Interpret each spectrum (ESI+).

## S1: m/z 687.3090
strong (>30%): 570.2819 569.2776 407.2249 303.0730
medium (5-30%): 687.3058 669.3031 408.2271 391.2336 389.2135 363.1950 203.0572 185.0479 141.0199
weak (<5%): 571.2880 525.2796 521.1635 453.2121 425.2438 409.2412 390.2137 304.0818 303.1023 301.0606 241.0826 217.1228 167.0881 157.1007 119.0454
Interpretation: [M+Na]+ of C34H48O13; a weak lead is CC1CCCC=CC=CC(O)CC(O)CC=CC=CC(OC2OC(COC(=O)CCC(=O)O)C(O)C(O)C2O)CC=CC=CC(=O)O1 or something close to it. RT = 85 s.
Peak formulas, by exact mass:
  141.0199 C6H5O4+
  203.0572 C8H11O6+
  303.0730 C12H15O9+
  363.1950 C22H28NaO3+
  389.2135 C26H29O3+
  407.2249 C26H31O4+
  409.2412 C26H33O4+
  687.3058 precursor
Candidates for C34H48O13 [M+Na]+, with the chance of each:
  CC1CCCC=CC=CC(O)CC(O)CC=CC=CC(OC2OC(COC(=O)CCC(=O)O)C(O)C(O)C2O)CC=CC=CC(=O)O1: 26%
  Macrolactin W, CC1CCCC=CC=CC(O)CC(O)CC=CC=CC(OC(=O)CCC(=O)OC2OC(CO)C(O)C(O)C2O)CC=CC=CC(=O)O1: 4%
  none of these: 70%

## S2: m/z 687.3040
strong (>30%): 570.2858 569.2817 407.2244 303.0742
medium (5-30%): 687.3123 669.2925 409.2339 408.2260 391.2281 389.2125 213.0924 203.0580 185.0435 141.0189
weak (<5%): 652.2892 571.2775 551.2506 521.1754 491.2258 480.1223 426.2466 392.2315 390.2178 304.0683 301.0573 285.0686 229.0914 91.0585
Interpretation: Composition C34H48NaO13+; not identified further. RT = 86 s.
Peak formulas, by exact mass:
  141.0189 C6H5O4+
  185.0435 C6H10NaO5+
  213.0924 C14H13O2+
  301.0573 C12H13O9+
  303.0742 C12H15O9+
  407.2244 C26H31O4+
  669.2925 C34H46NaO12+ (H2O lost)

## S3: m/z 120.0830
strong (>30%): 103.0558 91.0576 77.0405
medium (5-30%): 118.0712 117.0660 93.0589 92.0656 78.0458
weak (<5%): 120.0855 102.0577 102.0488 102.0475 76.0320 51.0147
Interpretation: Losses from the precursor: NH3 to 103.0558. RT = 86 s

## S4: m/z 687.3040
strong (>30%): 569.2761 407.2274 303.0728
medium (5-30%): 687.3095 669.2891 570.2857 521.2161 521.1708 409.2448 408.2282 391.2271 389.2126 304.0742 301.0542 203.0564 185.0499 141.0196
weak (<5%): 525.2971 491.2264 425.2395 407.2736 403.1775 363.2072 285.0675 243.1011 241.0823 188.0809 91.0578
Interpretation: [M+Na]+ of C34H48O13; a weak lead is CC1CCCC=CC=CC(O)CC(O)CC=CC=CC(OC2OC(COC(=O)CCC(=O)O)C(O)C(O)C2O)CC=CC=CC(=O)O1 or something close to it. RT = 86 s.
Peak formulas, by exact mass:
  141.0196 C6H5O4+
  203.0564 C8H11O6+
  301.0542 C10H14NaO9+
  303.0728 C12H15O9+
  391.2271 C24H32NaO3+
  407.2274 C17H36NaO9+
  409.2448 C19H37O9+
  521.1708 C25H29O12+
  521.2161 C28H34NaO8+
  687.3095 precursor
Candidates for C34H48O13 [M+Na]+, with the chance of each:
  CC1CCCC=CC=CC(O)CC(O)CC=CC=CC(OC2OC(COC(=O)CCC(=O)O)C(O)C(O)C2O)CC=CC=CC(=O)O1: 26%
  Macrolactin W, CC1CCCC=CC=CC(O)CC(O)CC=CC=CC(OC(=O)CCC(=O)OC2OC(CO)C(O)C(O)C2O)CC=CC=CC(=O)O1: 4%
  none of these: 70%

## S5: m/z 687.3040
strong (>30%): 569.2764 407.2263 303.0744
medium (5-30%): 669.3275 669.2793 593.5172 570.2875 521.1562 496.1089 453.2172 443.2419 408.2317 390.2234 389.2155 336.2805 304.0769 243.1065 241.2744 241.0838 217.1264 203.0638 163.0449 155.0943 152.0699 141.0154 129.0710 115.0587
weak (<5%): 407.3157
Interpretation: [M+Na]+ of C34H48O13; a weak lead is CC1CCCC=CC=CC(O)CC(O)CC=CC=CC(OC2OC(COC(=O)CCC(=O)O)C(O)C(O)C2O)CC=CC=CC(=O)O1 or something close to it. RT = 87 s.
Peak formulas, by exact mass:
  129.0710 C10H9+
  303.0744 C12H15O9+
  443.2419 C24H36NaO6+
  453.2172 C23H33O9+
  570.2875 C32H42O9+•
Candidates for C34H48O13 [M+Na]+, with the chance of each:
  CC1CCCC=CC=CC(O)CC(O)CC=CC=CC(OC2OC(COC(=O)CCC(=O)O)C(O)C(O)C2O)CC=CC=CC(=O)O1: 25%
  Macrolactin W, CC1CCCC=CC=CC(O)CC(O)CC=CC=CC(OC(=O)CCC(=O)OC2OC(CO)C(O)C(O)C2O)CC=CC=CC(=O)O1: 4%
  none of these: 71%

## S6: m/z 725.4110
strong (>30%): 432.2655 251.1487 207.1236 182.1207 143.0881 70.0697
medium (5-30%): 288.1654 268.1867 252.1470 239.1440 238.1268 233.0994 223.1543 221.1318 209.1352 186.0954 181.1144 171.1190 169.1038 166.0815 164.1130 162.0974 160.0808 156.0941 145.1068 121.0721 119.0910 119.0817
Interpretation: Fragments with one fitting formula: 119.0817 C4H11N2O2+. RT = 88 s

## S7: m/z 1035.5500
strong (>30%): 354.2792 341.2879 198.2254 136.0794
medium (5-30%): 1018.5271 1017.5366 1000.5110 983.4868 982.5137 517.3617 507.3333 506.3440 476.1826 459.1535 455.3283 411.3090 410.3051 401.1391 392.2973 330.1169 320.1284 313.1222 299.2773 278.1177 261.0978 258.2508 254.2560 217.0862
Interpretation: Losses from the precursor: H2O to 1017.5366, H2O + NH3 to 1000.5110. RT = 89 s

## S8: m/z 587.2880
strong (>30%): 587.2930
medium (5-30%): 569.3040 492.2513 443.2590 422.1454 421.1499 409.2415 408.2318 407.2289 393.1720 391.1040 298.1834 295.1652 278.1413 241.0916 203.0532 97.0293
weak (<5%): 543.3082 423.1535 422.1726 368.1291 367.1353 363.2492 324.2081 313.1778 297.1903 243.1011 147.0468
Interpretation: Fragments with one fitting formula: 97.0293 C5H5O2+. RT = 90 s

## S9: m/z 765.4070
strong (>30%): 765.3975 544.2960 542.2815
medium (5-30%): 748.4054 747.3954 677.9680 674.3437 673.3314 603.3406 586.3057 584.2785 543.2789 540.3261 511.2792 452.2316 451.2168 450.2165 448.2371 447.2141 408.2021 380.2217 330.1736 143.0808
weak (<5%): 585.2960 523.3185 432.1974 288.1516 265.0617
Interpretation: Losses from the precursor: H2O to 747.3954, C3H9NO2 to 674.3437. RT = 90 s

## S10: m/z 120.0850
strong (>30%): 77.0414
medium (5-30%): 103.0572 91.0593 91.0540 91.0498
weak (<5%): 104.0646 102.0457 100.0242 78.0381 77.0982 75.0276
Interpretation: Composition C5H14NS+; not identified further. This scan alone may not settle the call. RT = 97 s

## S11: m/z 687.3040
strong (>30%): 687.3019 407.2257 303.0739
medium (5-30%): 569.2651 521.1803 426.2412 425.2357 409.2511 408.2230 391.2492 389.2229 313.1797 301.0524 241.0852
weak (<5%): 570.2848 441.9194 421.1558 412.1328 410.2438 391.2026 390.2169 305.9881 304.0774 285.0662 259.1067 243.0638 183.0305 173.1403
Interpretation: [M+Na]+ of C34H48O13; a weak lead is CC1CCCC=CC=CC(O)CC(O)CC=CC=CC(OC2OC(COC(=O)CCC(=O)O)C(O)C(O)C2O)CC=CC=CC(=O)O1 or something close to it. This scan alone may not settle the call. RT = 98 s.
Peak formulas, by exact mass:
  183.0305 C8H7O5+
  241.0852 C13H14NaO3+
  243.0638 C12H12NaO4+
  303.0739 C12H15O9+
  313.1797 C18H26NaO3+
  407.2257 C26H31O4+
  409.2511 C28H34NaO+
  425.2357 C26H33O5+
  569.2651 C28H41O12+
  687.3019 precursor
Candidates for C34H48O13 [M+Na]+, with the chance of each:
  Macrolactin W, CC1CCCC=CC=CC(O)CC(O)CC=CC=CC(OC(=O)CCC(=O)OC2OC(CO)C(O)C(O)C2O)CC=CC=CC(=O)O1: 7%
  CC1CCCC=CC=CC(O)CC(O)CC=CC=CC(OC2OC(COC(=O)CCC(=O)O)C(O)C(O)C2O)CC=CC=CC(=O)O1: 7%
  none of these: 86%

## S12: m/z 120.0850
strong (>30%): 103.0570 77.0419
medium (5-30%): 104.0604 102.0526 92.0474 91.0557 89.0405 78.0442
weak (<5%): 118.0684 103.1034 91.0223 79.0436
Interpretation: Tentative composition C5H14NS+. This spectrum alone may not be enough to confirm it. RT = 98 s.
Peak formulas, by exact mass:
  77.0419 C3H9S+ (C2H5N lost)

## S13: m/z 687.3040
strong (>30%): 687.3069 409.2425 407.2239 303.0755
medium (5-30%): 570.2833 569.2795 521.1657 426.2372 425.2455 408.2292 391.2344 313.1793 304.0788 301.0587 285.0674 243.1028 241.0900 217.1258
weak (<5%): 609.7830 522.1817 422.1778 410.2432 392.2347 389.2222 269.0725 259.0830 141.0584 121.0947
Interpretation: Tentative composition C34H48NaO13+. This scan alone may not settle the call. RT = 98 s

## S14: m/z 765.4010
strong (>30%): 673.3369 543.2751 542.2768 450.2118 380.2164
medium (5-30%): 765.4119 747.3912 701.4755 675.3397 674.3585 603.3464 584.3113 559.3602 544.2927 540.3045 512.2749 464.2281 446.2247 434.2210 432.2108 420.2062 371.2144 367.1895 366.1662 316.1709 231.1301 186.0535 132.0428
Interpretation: Tentative composition C40H58N2NaO11+. RT = 101 s.
Peak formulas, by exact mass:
  132.0428 C6H7NNaO+
  186.0535 C9H9NNaO2+
  371.2144 C25H27N2O+
  420.2062 C22H30NO7+
  434.2210 C23H32NO7+
  450.2118 C21H33NNaO8+
  464.2281 C22H35NNaO8+
  584.3113 C29H46NO11+
  747.3912 C40H56N2NaO10+ (H2O lost)

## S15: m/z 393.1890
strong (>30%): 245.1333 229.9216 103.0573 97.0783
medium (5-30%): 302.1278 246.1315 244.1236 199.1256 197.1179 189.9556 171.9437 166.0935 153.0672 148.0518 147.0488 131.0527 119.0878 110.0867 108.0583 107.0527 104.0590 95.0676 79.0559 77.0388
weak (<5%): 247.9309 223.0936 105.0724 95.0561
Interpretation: Fragments with one fitting formula: 153.0672 C7H9N2O2+, 77.0388 C6H5+. RT = 107 s

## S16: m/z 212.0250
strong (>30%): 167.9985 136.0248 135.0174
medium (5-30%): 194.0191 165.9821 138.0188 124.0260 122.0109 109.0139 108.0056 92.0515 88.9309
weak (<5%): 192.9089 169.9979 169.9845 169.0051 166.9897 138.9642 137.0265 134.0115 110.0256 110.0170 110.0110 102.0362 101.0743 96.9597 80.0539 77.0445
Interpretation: Losses from the precursor: C2H6O to 165.9821. Fragments with one fitting formula: 138.0188 C6H4NO3+. RT = 107 s

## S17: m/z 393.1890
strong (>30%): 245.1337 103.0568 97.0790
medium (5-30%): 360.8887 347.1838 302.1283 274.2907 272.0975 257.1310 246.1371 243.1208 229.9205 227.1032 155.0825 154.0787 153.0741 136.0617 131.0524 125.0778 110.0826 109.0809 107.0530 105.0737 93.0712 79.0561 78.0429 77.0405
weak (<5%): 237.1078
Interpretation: Losses from the precursor: CH2O2 to 347.1838. Fragments with one fitting formula: 93.0712 C7H9+. RT = 109 s

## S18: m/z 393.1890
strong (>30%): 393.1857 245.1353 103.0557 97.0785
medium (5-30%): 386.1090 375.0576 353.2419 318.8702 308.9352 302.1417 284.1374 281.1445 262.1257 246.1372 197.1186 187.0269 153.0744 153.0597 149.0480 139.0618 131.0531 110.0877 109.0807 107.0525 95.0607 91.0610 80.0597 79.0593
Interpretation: Fragments with one fitting formula: 95.0607 C5H7N2+. RT = 109 s

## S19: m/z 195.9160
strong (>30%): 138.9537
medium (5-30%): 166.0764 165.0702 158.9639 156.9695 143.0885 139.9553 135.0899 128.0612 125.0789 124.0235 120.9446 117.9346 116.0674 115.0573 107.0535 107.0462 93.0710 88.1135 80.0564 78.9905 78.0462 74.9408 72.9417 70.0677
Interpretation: Likely inorganic or metal-containing ion. This scan alone may not settle the call. RT = 112 s

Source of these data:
Organism: Bacillus velezensis and Gaeumannomyces graminis
Acquired on: Xevo G2 Q-Tof
Preparation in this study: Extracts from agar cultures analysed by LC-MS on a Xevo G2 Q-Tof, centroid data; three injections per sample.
Setting: co-culture zone, B. velezensis side
Treatment: co-culture with G. graminis
Project: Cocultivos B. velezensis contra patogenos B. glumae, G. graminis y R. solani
